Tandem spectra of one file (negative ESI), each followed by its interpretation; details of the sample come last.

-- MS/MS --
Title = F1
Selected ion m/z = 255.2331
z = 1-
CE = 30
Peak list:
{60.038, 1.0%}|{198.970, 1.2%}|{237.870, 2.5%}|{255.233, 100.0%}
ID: Best ion formula, uncertain: C16H31O2-. Retention 0.6 min.

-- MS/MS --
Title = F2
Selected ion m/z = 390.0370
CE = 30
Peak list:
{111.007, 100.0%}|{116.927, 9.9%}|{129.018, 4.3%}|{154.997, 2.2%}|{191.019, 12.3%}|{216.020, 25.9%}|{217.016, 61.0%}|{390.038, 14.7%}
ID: Tentative formulas, best first: C18H13ClNO7- (score 0.30, explains 87%). Retention 1.1 min.

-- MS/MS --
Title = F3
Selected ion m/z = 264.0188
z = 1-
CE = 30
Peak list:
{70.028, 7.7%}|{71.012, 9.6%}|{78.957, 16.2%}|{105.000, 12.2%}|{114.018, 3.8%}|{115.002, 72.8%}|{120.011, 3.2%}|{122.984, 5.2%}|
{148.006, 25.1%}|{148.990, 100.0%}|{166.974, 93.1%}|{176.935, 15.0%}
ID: Low-mass fragments fit 115.002 C4H3O4-, 71.012 C3H3O2-, 70.028 C3H4NO-. Tentative formulas, best first: C8H12NO5P2- (score 0.22, explains 96%). Retention 1.1 min.

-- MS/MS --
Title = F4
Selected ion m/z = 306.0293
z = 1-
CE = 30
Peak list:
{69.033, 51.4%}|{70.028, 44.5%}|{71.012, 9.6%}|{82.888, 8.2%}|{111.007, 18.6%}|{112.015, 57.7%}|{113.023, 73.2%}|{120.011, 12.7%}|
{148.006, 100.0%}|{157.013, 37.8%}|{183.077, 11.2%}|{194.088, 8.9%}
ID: Low-mass fragments fit 71.012 C3H3O2-, 70.028 C3H4NO-. Tentative formulas, best first: C10H12NO8S- (score 0.11, explains 86%). Retention 1.2 min.

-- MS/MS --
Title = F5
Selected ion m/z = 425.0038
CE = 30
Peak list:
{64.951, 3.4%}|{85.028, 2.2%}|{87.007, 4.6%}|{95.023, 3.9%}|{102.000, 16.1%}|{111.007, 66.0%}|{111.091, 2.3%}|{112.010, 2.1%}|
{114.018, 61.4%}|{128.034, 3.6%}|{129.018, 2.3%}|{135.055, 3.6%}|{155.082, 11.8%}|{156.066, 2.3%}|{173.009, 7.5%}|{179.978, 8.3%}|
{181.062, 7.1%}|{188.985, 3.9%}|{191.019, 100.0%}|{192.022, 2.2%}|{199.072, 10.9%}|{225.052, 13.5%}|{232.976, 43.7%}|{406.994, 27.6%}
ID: Neutral losses: H2O to 406.994. Low-mass fragments fit 114.018 C4H4NO3-. Retention 1.2 min.

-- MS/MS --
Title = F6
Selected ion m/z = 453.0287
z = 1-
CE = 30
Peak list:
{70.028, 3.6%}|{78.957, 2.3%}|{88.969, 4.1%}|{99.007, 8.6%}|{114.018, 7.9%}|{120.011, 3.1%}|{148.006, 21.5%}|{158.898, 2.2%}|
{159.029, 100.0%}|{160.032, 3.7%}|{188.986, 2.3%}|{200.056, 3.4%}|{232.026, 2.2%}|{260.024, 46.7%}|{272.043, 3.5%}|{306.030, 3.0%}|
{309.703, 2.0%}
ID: Low-mass fragments fit 114.018 C4H4NO3-. Tentative formulas, best first: C12H14N4O13P- (score 0.27, explains 88%). Retention 1.2 min.

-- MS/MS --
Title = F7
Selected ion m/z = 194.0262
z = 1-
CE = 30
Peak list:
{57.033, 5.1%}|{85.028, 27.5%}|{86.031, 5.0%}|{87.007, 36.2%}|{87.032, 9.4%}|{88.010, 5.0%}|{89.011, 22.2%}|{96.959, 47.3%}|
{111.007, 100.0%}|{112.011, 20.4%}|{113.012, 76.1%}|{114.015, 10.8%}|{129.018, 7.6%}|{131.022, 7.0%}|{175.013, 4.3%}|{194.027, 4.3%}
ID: No confident match or formula. Retention 1.2 min.

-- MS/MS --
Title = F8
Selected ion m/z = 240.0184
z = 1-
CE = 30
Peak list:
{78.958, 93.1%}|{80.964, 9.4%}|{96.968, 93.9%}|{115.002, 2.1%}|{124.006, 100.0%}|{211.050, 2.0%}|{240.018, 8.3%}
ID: Likely inorganic or metal-containing ion. Estimated probability 0.65. Retention 1.3 min.

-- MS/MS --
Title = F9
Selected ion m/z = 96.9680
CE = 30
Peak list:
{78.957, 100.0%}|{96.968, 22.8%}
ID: Neutral losses: H2O to 78.957. Best ion formula, uncertain: H2O4P-. May be an in-source fragment. Estimated probability 0.84. The spectrum may be mixed. Retention 1.3 min.

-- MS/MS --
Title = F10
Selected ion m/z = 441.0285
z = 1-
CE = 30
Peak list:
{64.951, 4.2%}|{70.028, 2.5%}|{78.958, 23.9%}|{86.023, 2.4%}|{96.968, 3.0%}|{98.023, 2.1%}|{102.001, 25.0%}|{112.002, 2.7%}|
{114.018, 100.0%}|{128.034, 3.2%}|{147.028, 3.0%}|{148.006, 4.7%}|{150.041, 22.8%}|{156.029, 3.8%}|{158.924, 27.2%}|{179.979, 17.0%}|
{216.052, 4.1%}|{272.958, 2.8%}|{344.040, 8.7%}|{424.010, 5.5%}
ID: Best ion formula, uncertain: C10H15N6O10P2-. Estimated probability 0.65. Retention 1.3 min.
Ranked candidates for C10H16N6O10P2 [M-H]-: 0.33 N=c1nc(O)c2ncn(C3OC(COP(=O)(O)OP(N)(=O)O)C(O)C3O)c2[nH]1 | 0.12 Nc1nc(N)c2ncn(C3OC(COP(=O)(O)OP(=O)(O)O)C(O)C3O)c2n1 | 0.05 Nc1nc2c(ncn2C2OC(COP(=O)(O)NP(=O)(O)O)C(O)C2O)c(=O)[nH]1 | 0.50 other

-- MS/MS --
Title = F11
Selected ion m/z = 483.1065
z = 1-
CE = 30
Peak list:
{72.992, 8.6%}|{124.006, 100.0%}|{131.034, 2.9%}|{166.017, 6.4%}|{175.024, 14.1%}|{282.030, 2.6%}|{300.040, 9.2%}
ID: Low-mass fragments fit 72.992 C2HO3-. Tentative formulas, best first: C20H23N2O10S- (score 0.15, explains 100%). Retention 1.4 min.

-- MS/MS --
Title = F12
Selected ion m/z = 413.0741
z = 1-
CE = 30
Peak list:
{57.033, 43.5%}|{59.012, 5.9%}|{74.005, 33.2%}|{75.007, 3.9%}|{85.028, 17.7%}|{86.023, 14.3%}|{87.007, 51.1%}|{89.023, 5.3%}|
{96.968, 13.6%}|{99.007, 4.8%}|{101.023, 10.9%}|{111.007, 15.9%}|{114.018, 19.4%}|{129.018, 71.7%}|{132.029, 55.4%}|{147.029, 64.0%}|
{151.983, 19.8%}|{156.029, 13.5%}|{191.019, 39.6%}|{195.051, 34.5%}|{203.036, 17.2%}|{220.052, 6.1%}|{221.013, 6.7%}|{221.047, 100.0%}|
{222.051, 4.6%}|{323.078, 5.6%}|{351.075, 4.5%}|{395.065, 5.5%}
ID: Low-mass fragments fit 114.018 C4H4NO3-, 89.023 C3H5O3-, 87.007 C3H3O3-, 86.023 C3H4NO2-, 59.012 C2H3O2-, 57.033 C3H5O-. Tentative formulas, best first: C15H17N4O8S- (score 0.31, explains 97%). Retention 1.4 min.

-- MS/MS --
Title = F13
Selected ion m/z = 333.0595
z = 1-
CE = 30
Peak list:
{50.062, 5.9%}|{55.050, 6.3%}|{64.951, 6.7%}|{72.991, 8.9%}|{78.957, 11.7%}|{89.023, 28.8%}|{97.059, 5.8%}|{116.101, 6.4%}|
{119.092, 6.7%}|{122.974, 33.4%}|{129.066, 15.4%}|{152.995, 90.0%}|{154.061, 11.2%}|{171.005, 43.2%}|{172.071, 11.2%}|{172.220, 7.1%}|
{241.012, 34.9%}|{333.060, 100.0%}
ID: Neutral losses: C6H10O5 to 171.005, C6H12O6 to 152.995. Low-mass fragments fit 89.023 C3H5O3-, 72.991 C2HO3-. Tentative formulas, best first: C10H14N4O7P- (score 0.44, explains 78%). Retention 1.4 min.

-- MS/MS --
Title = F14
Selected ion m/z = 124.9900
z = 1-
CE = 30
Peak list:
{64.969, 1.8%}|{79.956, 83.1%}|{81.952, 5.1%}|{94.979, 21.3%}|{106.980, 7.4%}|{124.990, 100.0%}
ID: Likely inorganic or metal-containing ion. Estimated probability 0.80. Retention 1.4 min.

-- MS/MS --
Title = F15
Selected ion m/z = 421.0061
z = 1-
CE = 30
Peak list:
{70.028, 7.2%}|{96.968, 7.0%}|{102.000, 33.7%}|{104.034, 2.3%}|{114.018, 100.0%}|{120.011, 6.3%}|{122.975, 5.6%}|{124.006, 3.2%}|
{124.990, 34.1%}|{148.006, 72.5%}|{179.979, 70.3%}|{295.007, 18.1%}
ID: Low-mass fragments fit 114.018 C4H4NO3-, 70.028 C3H4NO-. Tentative formulas, best first: C9H15N2O13P2- (score 0.08, explains 98%). Retention 1.4 min.

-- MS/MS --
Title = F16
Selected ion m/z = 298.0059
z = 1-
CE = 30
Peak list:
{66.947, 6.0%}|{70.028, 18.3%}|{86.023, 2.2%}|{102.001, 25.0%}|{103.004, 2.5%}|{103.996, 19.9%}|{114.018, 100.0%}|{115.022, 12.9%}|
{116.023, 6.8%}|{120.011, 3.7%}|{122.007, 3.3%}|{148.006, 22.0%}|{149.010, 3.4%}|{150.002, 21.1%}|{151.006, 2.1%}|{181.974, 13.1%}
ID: Low-mass fragments fit 114.018 C4H4NO3-, 70.028 C3H4NO-. Retention 1.4 min.

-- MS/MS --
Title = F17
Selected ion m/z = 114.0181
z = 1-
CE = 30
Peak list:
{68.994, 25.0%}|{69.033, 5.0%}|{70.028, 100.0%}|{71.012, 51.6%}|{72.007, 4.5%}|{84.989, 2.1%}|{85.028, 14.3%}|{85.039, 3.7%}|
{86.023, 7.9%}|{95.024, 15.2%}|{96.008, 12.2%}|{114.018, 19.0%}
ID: Neutral losses: H2O to 96.008, HNCO to 71.012, CO2 to 70.028. Ion C4H4NO3-, likely [M-H]- of C4H5NO3; structure open. Estimated probability 0.85. Retention 1.4 min.
Ranked candidates for C4H5NO3 [M-H]-: 0.32 Maleamic acid, NC(=O)C=CC(=O)O | 0.04 4-oxoazetidine-2-carboxylic acid, O=C1CC(C(=O)O)N1 | 0.64 other

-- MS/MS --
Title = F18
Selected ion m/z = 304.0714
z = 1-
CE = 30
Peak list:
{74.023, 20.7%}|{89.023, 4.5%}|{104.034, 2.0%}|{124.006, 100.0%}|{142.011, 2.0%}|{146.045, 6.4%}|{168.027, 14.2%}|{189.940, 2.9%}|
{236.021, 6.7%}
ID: Neutral losses: C6H12O6 to 124.006. Best ion formula, uncertain: C8H18NO9S-. Another ion of the same compound would help confirm this. Estimated probability 0.64. Retention 1.5 min.

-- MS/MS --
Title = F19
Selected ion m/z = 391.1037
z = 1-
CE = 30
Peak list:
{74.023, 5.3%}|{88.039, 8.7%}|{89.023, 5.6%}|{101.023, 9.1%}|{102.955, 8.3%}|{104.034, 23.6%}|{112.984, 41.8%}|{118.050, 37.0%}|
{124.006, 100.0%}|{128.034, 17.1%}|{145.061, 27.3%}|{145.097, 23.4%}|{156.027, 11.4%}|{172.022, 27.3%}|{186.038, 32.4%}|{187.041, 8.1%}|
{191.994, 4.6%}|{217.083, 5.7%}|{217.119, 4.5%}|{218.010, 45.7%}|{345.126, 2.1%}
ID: Low-mass fragments fit 118.050 C4H8NO3-, 104.034 C3H6NO3-, 89.023 C3H5O3-, 88.039 C3H6NO2-, 74.023 C2H4NO2-. Retention 1.5 min.

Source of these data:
Organism: Mus musculus
Acquired on: Thermo Q Exactive Orbitrap
Run details: treatment: unilateral ischemia-reperfusion (UIR); strain: C57BL/6; method: negative mode; material: kidney; time: day 21 after surgery
Dataset: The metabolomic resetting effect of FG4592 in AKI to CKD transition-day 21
